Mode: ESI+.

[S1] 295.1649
• m=84.045 i=1654 C4H6NO+
• m=86.097 i=1775 C5H12N+
• m=102.055 i=812 C4H8NO2+
• m=120.081 i=9999
• m=121.084 i=829
• m=136.061 i=7904 C4H10NO4+
• m=165.055 i=704 C9H9O3+
• m=166.085 i=2602 C9H12NO2+
• m=186.092 i=449 C12H12NO+
• m=231.113 i=741 C13H15N2O2+ (C2H8O2 lost)
Result: C15H23N2O4+; most likely C15H22N2O4 as [M+H]+. No structure assigned. RT 1.1 min.
Chance of each structure for C15H22N2O4 [M+H]+: H-Leu-Tyr-OH, CC(C)CC(N)C(=O)NC(Cc1ccc(O)cc1)C(=O)O (0.12) | Ile-Tyr, CCC(C)C(N)C(=O)NC(Cc1ccc(O)cc1)C(=O)O (0.03) | other (0.85)

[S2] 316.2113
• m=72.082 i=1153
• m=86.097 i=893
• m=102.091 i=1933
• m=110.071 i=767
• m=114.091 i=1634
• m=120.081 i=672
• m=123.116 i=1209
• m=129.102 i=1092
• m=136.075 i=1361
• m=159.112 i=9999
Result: Composition C16H30NO5+; not identified further. This scan alone may not settle the call. Some main peaks are unassigned, so the spectrum may be mixed. RT 2.4 min.

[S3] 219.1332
• m=60.047 i=2131
• m=84.083 i=842
• m=86.097 i=9999 C5H12N+
• m=110.070 i=1937
• m=120.080 i=1066
• m=130.064 i=1937 C9H8N+ (H11NO4 lost)
• m=132.043 i=1142
• m=132.102 i=3886 C6H14NO2+ (C3H5NO2 lost)
• m=158.062 i=1231
• m=173.126 i=1514
Result: C9H19N2O4+; most likely C9H18N2O4 as [M+H]+. No structure assigned. Likely class: Carboxylic acids and derivatives. This scan alone may not settle the call. RT 0.6 min.
Chance of each structure for C9H18N2O4 [M+H]+: Serylleucine, CC(C)CC(NC(=O)C(N)CO)C(=O)O (0.16) | Ser-Ile, CCC(C)C(NC(=O)C(N)CO)C(=O)O (0.05) | Leu-Ser, CC(C)CC(N)C(=O)NC(CO)C(=O)O (0.03) | other (0.76)

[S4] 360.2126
• m=72.082 i=1927
• m=84.045 i=1327 C4H6NO+
• m=86.097 i=1187 C5H12N+
• m=102.055 i=2817 C4H8NO2+
• m=132.101 i=1310 C6H14NO2+
• m=138.091 i=1177 C8H12NO+
• m=156.101 i=2413
• m=183.112 i=9569 C9H15N2O2+
• m=201.123 i=9999 C9H17N2O3+
• m=202.126 i=984
Result: Tentatively Glu-Val-Leu, CC(C)CC(NC(=O)C(NC(=O)C(N)CCC(=O)O)C(C)C)C(=O)O or a related isomer (C16H29N3O6, [M+H]+). RT 2.4 min.
Chance of each structure for C16H29N3O6 [M+H]+: Glu-Val-Leu, CC(C)CC(NC(=O)C(NC(=O)C(N)CCC(=O)O)C(C)C)C(=O)O (0.32) | Glu-Val-Ile, CCC(C)C(NC(=O)C(NC(=O)C(N)CCC(=O)O)C(C)C)C(=O)O (0.11) | other (0.57)

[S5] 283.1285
• m=74.060 i=1241 C3H8NO+
• m=119.047 i=1670
• m=123.044 i=3867 C7H7O2+
• m=129.101 i=1307
• m=136.076 i=9999 C8H10NO+
• m=137.078 i=1005
• m=147.043 i=1675
• m=151.063 i=1960 C8H9NO2+•
• m=165.054 i=5161 C9H9O3+
• m=182.081 i=2141 C9H12NO3+
Result: Tentatively Thr-Tyr, CC(O)C(N)C(=O)NC(Cc1ccc(O)cc1)C(=O)O or a related isomer (C13H18N2O5, [M+H]+). Likely class: Carboxylic acids and derivatives. RT 0.5 min.
Chance of each structure for C13H18N2O5 [M+H]+: Thr-Tyr, CC(O)C(N)C(=O)NC(Cc1ccc(O)cc1)C(=O)O (0.60) | CC(OC(=O)C(N)Cc1ccc(O)cc1)C(N)C(=O)O (0.04) | CC(N)C(O)C(=O)NC(Cc1ccc(O)cc1)C(=O)O (in silico) (0.03) | other (0.33)

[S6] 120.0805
• m=77.040 i=1302
• m=80.049 i=557 C5H6N+ (C3H4 lost)
• m=91.055 i=3283 C7H7+ (CH3N lost)
• m=95.048 i=549
• m=102.046 i=1202 C8H6+•
• m=103.055 i=9999 C8H7+ (NH3 lost)
• m=104.057 i=1333
• m=105.045 i=1614
• m=118.065 i=722
• m=120.081 i=1333
Result: Composition C8H10N+; not identified further. This scan alone may not settle the call. RT 0.5 min.

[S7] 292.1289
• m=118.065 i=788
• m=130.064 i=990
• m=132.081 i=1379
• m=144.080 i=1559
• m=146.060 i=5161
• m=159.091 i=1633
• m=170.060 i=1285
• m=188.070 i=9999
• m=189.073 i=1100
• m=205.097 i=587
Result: Composition C14H18N3O4+; not identified further. RT 1.5 min.

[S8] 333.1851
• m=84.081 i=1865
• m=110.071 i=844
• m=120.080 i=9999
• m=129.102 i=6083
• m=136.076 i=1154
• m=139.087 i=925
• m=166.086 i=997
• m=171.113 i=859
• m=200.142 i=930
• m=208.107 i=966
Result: By mass alone: 139.087 C7H11N2O+, 110.071 C5H8N3+, 84.081 C5H10N+. RT 2.5 min.

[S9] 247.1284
• m=86.097 i=9154 C5H12N+
• m=88.040 i=4855 C3H6NO2+
• m=110.024 i=3276 C5H4NO2+
• m=113.106 i=6596 C6H13N2+
• m=132.102 i=3200 C6H14NO2+
• m=138.089 i=1328
• m=141.102 i=9999 C7H13N2O+
• m=156.101 i=4423 C8H14NO2+ (C2H5NO3 lost)
• m=166.085 i=3220
• m=201.121 i=2074
Result: Tentatively aspartylleucine, CC(C)CC(NC(=O)C(N)CC(=O)O)C(=O)O or a related isomer (C10H18N2O5, [M+H]+). RT 0.7 min.
Chance of each structure for C10H18N2O5 [M+H]+: aspartylleucine, CC(C)CC(NC(=O)C(N)CC(=O)O)C(=O)O (0.63) | Asp-Ile, CCC(C)C(NC(=O)C(N)CC(=O)O)C(=O)O (0.08) | other (0.29)

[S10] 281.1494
• m=72.082 i=6332
• m=91.055 i=835 C7H7+
• m=119.049 i=1665 C8H7O+
• m=123.044 i=2856 C7H7O2+
• m=129.102 i=597
• m=136.075 i=9999 C8H10NO+
• m=137.079 i=787
• m=147.044 i=1872 C9H7O2+
• m=165.054 i=3889 C9H9O3+
• m=182.082 i=1721 C9H12NO3+ (C5H9NO lost)
Result: C14H21N2O4+; most likely C14H20N2O4 as [M+H]+. No structure assigned. RT 0.7 min.
Chance of each structure for C14H20N2O4 [M+H]+: Val-Tyr, CC(C)C(N)C(=O)NC(Cc1ccc(O)cc1)C(=O)O (0.30) | CCCC(N)C(=O)NC(Cc1ccc(O)cc1)C(=O)O (0.04) | other (0.66)

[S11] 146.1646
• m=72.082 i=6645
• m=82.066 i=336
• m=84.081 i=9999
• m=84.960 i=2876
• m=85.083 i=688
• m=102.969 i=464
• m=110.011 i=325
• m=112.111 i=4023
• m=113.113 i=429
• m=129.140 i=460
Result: [M+H]+ of C7H19N3, probably spermidine, NCCCCNCCCN. Some main peaks are unassigned, so the spectrum may be mixed. RT 0.2 min.

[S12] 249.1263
• m=72.081 i=5097 C4H10N+
• m=103.055 i=1721 C8H7+
• m=104.054 i=1672
• m=112.088 i=1836
• m=120.080 i=9999
• m=121.081 i=1654
• m=133.032 i=2373 C5H9O2S+
• m=136.076 i=1117 C8H10NO+
• m=150.058 i=2168 C5H12NO2S+ (C5H9NO lost)
• m=199.120 i=1141
Result: C10H21N2O3S+; most likely C10H20N2O3S as [M+H]+. No structure assigned. Likely class: Carboxylic acids and derivatives. This scan alone may not settle the call. RT 0.6 min.

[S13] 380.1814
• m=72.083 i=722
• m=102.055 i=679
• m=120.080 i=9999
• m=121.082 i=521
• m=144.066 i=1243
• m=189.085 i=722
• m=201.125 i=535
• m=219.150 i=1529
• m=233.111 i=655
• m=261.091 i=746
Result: By mass alone: 144.066 C6H10NO3+, 102.055 C4H8NO2+. RT 1.4 min.

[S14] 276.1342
• m=118.065 i=1265 C8H8N+
• m=130.064 i=909 C9H8N+
• m=132.078 i=814
• m=144.080 i=1350 C10H10N+
• m=146.059 i=6420 C9H8NO+
• m=147.061 i=451
• m=159.091 i=1747 C10H11N2+
• m=170.059 i=909 C11H8NO+
• m=188.070 i=9999 C11H10NO2+ (C3H8N2O lost)
• m=189.074 i=1051
Result: Likely Alanyl-tryptophan, CC(N)C(=O)NC(Cc1c[nH]c2ccccc12)C(=O)O or a close isomer (C14H17N3O3, [M+H]+). RT 1.8 min.
Chance of each structure for C14H17N3O3 [M+H]+: Alanyl-tryptophan, CC(N)C(=O)NC(Cc1c[nH]c2ccccc12)C(=O)O (0.71) | other (0.29)

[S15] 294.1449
• m=83.061 i=631 C4H7N2+
• m=84.045 i=1786 C4H6NO+
• m=120.080 i=9999
• m=121.083 i=740
• m=149.060 i=351
• m=166.087 i=2441 C9H12NO2+
• m=167.088 i=318
• m=186.090 i=823 C12H12NO+
• m=231.113 i=1000 C13H15N2O2+ (CH5NO2 lost)
• m=276.133 i=1730 C14H18N3O3+ (H2O lost)
Result: Likely Gln-Phe, NC(=O)CCC(N)C(=O)NC(Cc1ccccc1)C(=O)O or a close isomer (C14H19N3O4, [M+H]+). Likely class: Carboxylic acids and derivatives. RT 0.9 min.
Chance of each structure for C14H19N3O4 [M+H]+: Gln-Phe, NC(=O)CCC(N)C(=O)NC(Cc1ccccc1)C(=O)O (0.75) | other (0.25)

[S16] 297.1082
• m=107.050 i=981 C7H7O+
• m=119.049 i=2761 C8H7O+
• m=123.044 i=3659 C7H7O2+
• m=136.075 i=9999 C8H10NO+
• m=137.078 i=814
• m=146.061 i=1163 C9H8NO+
• m=147.044 i=1754 C9H7O2+
• m=165.054 i=3767 C9H9O3+
• m=182.080 i=1215 C9H12NO3+
• m=216.064 i=1033
Result: Tentatively Aspartyltyrosine, NC(CC(=O)O)C(=O)NC(Cc1ccc(O)cc1)C(=O)O or a related isomer (C13H16N2O6, [M+H]+). Likely class: Carboxylic acids and derivatives. RT 0.5 min.
Chance of each structure for C13H16N2O6 [M+H]+: Aspartyltyrosine, NC(CC(=O)O)C(=O)NC(Cc1ccc(O)cc1)C(=O)O (0.70) | NC(CC(=O)NC(Cc1ccc(O)cc1)C(=O)O)C(=O)O (0.03) | other (0.27)

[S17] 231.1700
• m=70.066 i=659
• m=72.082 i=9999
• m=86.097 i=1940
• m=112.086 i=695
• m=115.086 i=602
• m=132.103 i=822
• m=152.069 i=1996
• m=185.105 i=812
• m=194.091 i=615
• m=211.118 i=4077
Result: Composition C11H23N2O3+; not identified further. This scan alone may not settle the call. RT 1.3 min.

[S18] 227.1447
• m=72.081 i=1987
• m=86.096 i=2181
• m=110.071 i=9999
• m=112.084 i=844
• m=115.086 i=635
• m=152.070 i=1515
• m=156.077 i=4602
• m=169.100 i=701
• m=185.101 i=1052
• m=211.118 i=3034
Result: Not annotated. RT 1.3 min.

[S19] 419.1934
• m=130.065 i=2512 C9H8N+
• m=132.080 i=2168 C9H10N+
• m=136.076 i=1837 C8H10NO+
• m=159.091 i=9999 C10H11N2+
• m=170.060 i=5263 C11H8NO+
• m=186.129 i=2121 C13H16N+
• m=187.085 i=3027
• m=213.137 i=2169
• m=241.133 i=2075 C15H17N2O+
• m=258.160 i=3645 C15H20N3O+
Result: Tentatively CC(C)C(NC(=O)C(N)Cc1c[nH]c2ccccc12)C(=O)NC(CC(=O)O)C(=O)O or a related isomer (C20H26N4O6, [M+H]+). RT 2.4 min.
Chance of each structure for C20H26N4O6 [M+H]+: CC(C)C(NC(=O)C(N)Cc1c[nH]c2ccccc12)C(=O)NC(CC(=O)O)C(=O)O (0.65) | other (0.35)

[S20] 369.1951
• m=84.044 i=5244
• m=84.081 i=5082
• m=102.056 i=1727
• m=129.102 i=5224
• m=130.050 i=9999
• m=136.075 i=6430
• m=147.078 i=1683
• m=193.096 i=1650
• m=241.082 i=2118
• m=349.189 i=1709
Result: Losses from the precursor: HF to 349.189. By mass alone: 130.050 C5H8NO3+, 84.081 C5H10N+, 84.044 C4H6NO+. RT 2.2 min.

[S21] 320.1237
• m=130.065 i=1775 C9H8N+
• m=132.080 i=1124 C9H10N+
• m=143.046 i=1146 C5H7N2O3+
• m=144.080 i=1357
• m=146.059 i=4902 C9H8NO+
• m=158.083 i=1089 C10H10N2+•
• m=159.092 i=2092 C10H11N2+
• m=170.059 i=934
• m=188.070 i=9999 C11H10NO2+
• m=243.075 i=940
Result: Tentatively aspartyltryptophan, NC(CC(=O)O)C(=O)NC(Cc1c[nH]c2ccccc12)C(=O)O or a related isomer (C15H17N3O5, [M+H]+). RT 2.0 min.
Chance of each structure for C15H17N3O5 [M+H]+: aspartyltryptophan, NC(CC(=O)O)C(=O)NC(Cc1c[nH]c2ccccc12)C(=O)O (0.62) | NC(CC(=O)NC(Cc1c[nH]c2ccccc12)C(=O)O)C(=O)O (0.04) | other (0.34)

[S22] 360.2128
• m=72.082 i=2203
• m=86.097 i=9999 C5H12N+
• m=102.054 i=713
• m=130.050 i=1304 C5H8NO3+
• m=148.060 i=8910 C5H10NO4+
• m=162.074 i=721
• m=185.164 i=9857
• m=186.167 i=926
• m=213.161 i=878 C11H21N2O2+
• m=247.129 i=5546 C10H19N2O5+
Result: Tentatively Ile-Val-Glu, CCC(C)C(N)C(=O)NC(C(=O)NC(CCC(=O)O)C(=O)O)C(C)C or a related isomer (C16H29N3O6, [M+H]+). RT 0.7 min.
Chance of each structure for C16H29N3O6 [M+H]+: Leu-Val-Glu, CC(C)CC(N)C(=O)NC(C(=O)NC(CCC(=O)O)C(=O)O)C(C)C (0.18) | Ile-Val-Glu, CCC(C)C(N)C(=O)NC(C(=O)NC(CCC(=O)O)C(=O)O)C(C)C (0.09) | Val-Leu-Glu, CC(C)CC(NC(=O)C(N)C(C)C)C(=O)NC(CCC(=O)O)C(=O)O (0.04) | other (0.69)

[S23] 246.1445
• m=86.097 i=2505 C5H12N+
• m=98.023 i=1036
• m=110.023 i=5253 C5H4NO2+
• m=113.107 i=5048 C6H13N2+
• m=120.081 i=1700
• m=124.038 i=1394 C6H6NO2+
• m=132.102 i=762 C6H14NO2+
• m=141.101 i=9999
• m=166.085 i=3945
• m=212.089 i=999
Result: C10H20N3O4+; most likely C10H19N3O4 as [M+H]+. No structure assigned. This scan alone may not settle the call. RT 0.6 min.
Chance of each structure for C10H19N3O4 [M+H]+: Gly-Gly-Leu, CC(C)CC(NC(=O)CNC(=O)CN)C(=O)O (0.44) | Gly-Gly-Ile, CCC(C)C(NC(=O)CNC(=O)CN)C(=O)O (0.03) | other (0.53)

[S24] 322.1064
• m=76.022 i=4956 C2H6NS+
• m=84.045 i=7216 C4H6NO+
• m=90.056 i=2085 C3H8NO2+
• m=116.016 i=9389 C4H6NOS+
• m=130.049 i=9999 C5H8NO3+
• m=142.032 i=8383 C6H8NOS+
• m=144.011 i=7719 C5H6NO2S+
• m=176.037 i=5771 C6H10NO3S+
• m=193.063 i=3293
• m=233.060 i=2164
Result: Tentatively COC(=O)CNC(=O)C(CS)NC(=O)CCC(N)C(=O)O or a related isomer (C11H19N3O6S, [M+H]+). Likely class: Carboxylic acids and derivatives. RT 0.4 min.
Chance of each structure for C11H19N3O6S [M+H]+: COC(=O)CNC(=O)C(CS)NC(=O)CCC(N)C(=O)O (0.55) | other (0.45)

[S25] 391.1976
• m=70.066 i=4487
• m=101.071 i=2839 C4H9N2O+
• m=115.087 i=6713 C5H11N2O+
• m=120.081 i=4741
• m=166.085 i=7245 C7H10N4O+•
• m=198.123 i=3183 C9H16N3O2+
• m=226.119 i=4841 C10H16N3O3+
• m=231.111 i=5546
• m=276.133 i=9999 C14H18N3O3+
• m=277.120 i=8398 C17H15N3O+•
Result: Tentatively Pro-Gln-Phe, NC(=O)CCC(NC(=O)C1CCCN1)C(=O)NC(Cc1ccccc1)C(=O)O or a related isomer (C19H26N4O5, [M+H]+). RT 2.4 min.
Chance of each structure for C19H26N4O5 [M+H]+: Pro-Gln-Phe, NC(=O)CCC(NC(=O)C1CCCN1)C(=O)NC(Cc1ccccc1)C(=O)O (0.65) | NC(CCC(=O)NC(=O)C1CCCN1)C(=O)NC(Cc1ccccc1)C(=O)O (in silico) (0.03) | other (0.32)

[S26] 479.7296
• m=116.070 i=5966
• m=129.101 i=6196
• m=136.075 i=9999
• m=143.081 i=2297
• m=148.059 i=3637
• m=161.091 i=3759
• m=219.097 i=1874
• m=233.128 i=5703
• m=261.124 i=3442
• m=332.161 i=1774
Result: By mass alone: 161.091 C6H13N2O3+, 116.070 C5H10NO2+. RT 2.4 min.

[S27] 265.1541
• m=72.081 i=3864 C4H10N+
• m=103.054 i=449 C8H7+
• m=107.047 i=285
• m=120.080 i=9999
• m=121.083 i=571
• m=131.052 i=269
• m=149.060 i=330
• m=166.086 i=1924 C9H12NO2+ (C5H9NO lost)
Result: C14H21N2O3+; most likely C14H20N2O3 as [M+H]+. No structure assigned. RT 2.2 min.
Chance of each structure for C14H20N2O3 [M+H]+: Valylphenylalanine, CC(C)C(N)C(=O)NC(Cc1ccccc1)C(=O)O (0.10) | other (0.90)

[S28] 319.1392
• m=118.066 i=1006 C8H8N+
• m=130.065 i=5336 C9H8N+
• m=146.059 i=6479
• m=159.091 i=2663 C10H11N2+
• m=169.079 i=1424
• m=170.058 i=1863
• m=171.089 i=1070
• m=188.070 i=9999 C11H10NO2+
• m=189.075 i=1186
• m=243.077 i=1863 C13H11N2O3+ (C2H8N2O lost)
Result: Likely Asn-Trp, NC(=O)CC(N)C(=O)NC(Cc1c[nH]c2ccccc12)C(=O)O or a close isomer (C15H18N4O4, [M+H]+). RT 1.7 min.
Chance of each structure for C15H18N4O4 [M+H]+: Asn-Trp, NC(=O)CC(N)C(=O)NC(Cc1c[nH]c2ccccc12)C(=O)O (0.73) | other (0.27)

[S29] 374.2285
• m=86.097 i=9999 C5H12N+
• m=87.101 i=525
• m=130.050 i=856 C5H8NO3+
• m=148.060 i=1793 C5H10NO4+
• m=199.180 i=5844 C11H23N2O+
• m=200.184 i=839
• m=227.174 i=791
• m=261.144 i=1670 C11H21N2O5+
• m=262.146 i=232
Result: Tentatively Ile-Leu-Glu, CCC(C)C(N)C(=O)NC(CC(C)C)C(=O)NC(CCC(=O)O)C(=O)O or a related isomer (C17H31N3O6, [M+H]+). RT 1.9 min.
Chance of each structure for C17H31N3O6 [M+H]+: Ile-Ile-Glu, CCC(C)C(N)C(=O)NC(C(=O)NC(CCC(=O)O)C(=O)O)C(C)CC (0.06) | Leu-Leu-Glu, CC(C)CC(N)C(=O)NC(CC(C)C)C(=O)NC(CCC(=O)O)C(=O)O (0.06) | Ile-Leu-Glu, CCC(C)C(N)C(=O)NC(CC(C)C)C(=O)NC(CCC(=O)O)C(=O)O (0.05) | other (0.83)

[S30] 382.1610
• m=103.055 i=651 C8H7+
• m=120.080 i=9999
• m=134.044 i=437
• m=136.076 i=463 C8H10NO+
• m=176.107 i=3203 C11H14NO+
• m=177.109 i=409
• m=186.091 i=786 C12H12NO+
• m=217.081 i=374
• m=221.127 i=1332
• m=235.092 i=1809 C8H15N2O6+
Result: Likely Phe-Thr-Asp, CC(O)C(NC(=O)C(N)Cc1ccccc1)C(=O)NC(CC(=O)O)C(=O)O or a close isomer (C17H23N3O7, [M+H]+). RT 0.7 min.
Chance of each structure for C17H23N3O7 [M+H]+: Phe-Thr-Asp, CC(O)C(NC(=O)C(N)Cc1ccccc1)C(=O)NC(CC(=O)O)C(=O)O (0.71) | other (0.29)

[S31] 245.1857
• m=69.071 i=1162
• m=84.081 i=554 C5H10N+
• m=85.028 i=1401 C4H5O2+
• m=86.097 i=9999 C5H12N+
• m=87.100 i=588
• m=88.021 i=567
• m=129.104 i=547
• m=130.068 i=595
Result: Tentatively Leucylleucine, CC(C)CC(N)C(=O)NC(CC(C)C)C(=O)O or a related isomer (C12H24N2O3, [M+H]+). RT 1.9 min.
Chance of each structure for C12H24N2O3 [M+H]+: Leucylleucine, CC(C)CC(N)C(=O)NC(CC(C)C)C(=O)O (0.11) | Isoleucylisoleucine, CCC(C)C(N)C(=O)NC(C(=O)O)C(C)CC (0.06) | H-Leu-Ile-OH, CCC(C)C(NC(=O)C(N)CC(C)C)C(=O)O (0.06) | H-Ile-Leu-OH, CCC(C)C(N)C(=O)NC(CC(C)C)C(=O)O (0.03) | other (0.74)

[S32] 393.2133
• m=84.045 i=447 C4H6NO+
• m=103.054 i=272
• m=120.081 i=9999
• m=121.083 i=793
• m=130.049 i=5141 C5H8NO3+
• m=131.052 i=279
• m=147.076 i=4021 C5H11N2O3+
• m=219.149 i=2416 C13H19N2O+
• m=246.145 i=801 C10H20N3O4+
• m=247.147 i=256
Result: Tentatively Val-Phe-Gln, CC(C)C(N)C(=O)NC(Cc1ccccc1)C(=O)NC(CCC(N)=O)C(=O)O or a related isomer (C19H28N4O5, [M+H]+). Likely class: Polypeptides. RT 1.0 min.
Chance of each structure for C19H28N4O5 [M+H]+: Val-Phe-Gln, CC(C)C(N)C(=O)NC(Cc1ccccc1)C(=O)NC(CCC(N)=O)C(=O)O (0.68) | Phe-Val-Gln, CC(C)C(NC(=O)C(N)Cc1ccccc1)C(=O)NC(CCC(N)=O)C(=O)O (0.10) | other (0.22)

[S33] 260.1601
• m=83.061 i=4585 C4H7N2+
• m=84.045 i=9999 C4H6NO+
• m=86.097 i=8324 C5H12N+
• m=101.072 i=1305 C4H9N2O+
• m=132.102 i=5439 C6H14NO2+
• m=196.144 i=2522 C10H18N3O+ (CH2O2 + H2O lost)
• m=197.127 i=3996 C10H17N2O2+ (CH5NO2 lost)
• m=227.114 i=804
• m=242.150 i=5268 C11H20N3O3+ (H2O lost)
• m=243.136 i=813
Result: Tentatively Gln-Leu, CC(C)CC(NC(=O)C(N)CCC(N)=O)C(=O)O or a related isomer (C11H21N3O4, [M+H]+). RT 0.7 min.
Chance of each structure for C11H21N3O4 [M+H]+: Gln-Leu, CC(C)CC(NC(=O)C(N)CCC(N)=O)C(=O)O (0.55) | Gln-Ile, CCC(C)C(NC(=O)C(N)CCC(N)=O)C(=O)O (0.05) | other (0.40)

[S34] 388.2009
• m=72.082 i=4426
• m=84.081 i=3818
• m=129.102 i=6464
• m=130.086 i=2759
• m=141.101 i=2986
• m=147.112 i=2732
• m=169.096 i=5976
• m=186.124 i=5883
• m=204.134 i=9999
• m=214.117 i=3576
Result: By mass alone: 147.112 C6H15N2O2+, 84.081 C5H10N+. RT 0.5 min.

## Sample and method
Species: Mus musculus
Instrument: impact
Method: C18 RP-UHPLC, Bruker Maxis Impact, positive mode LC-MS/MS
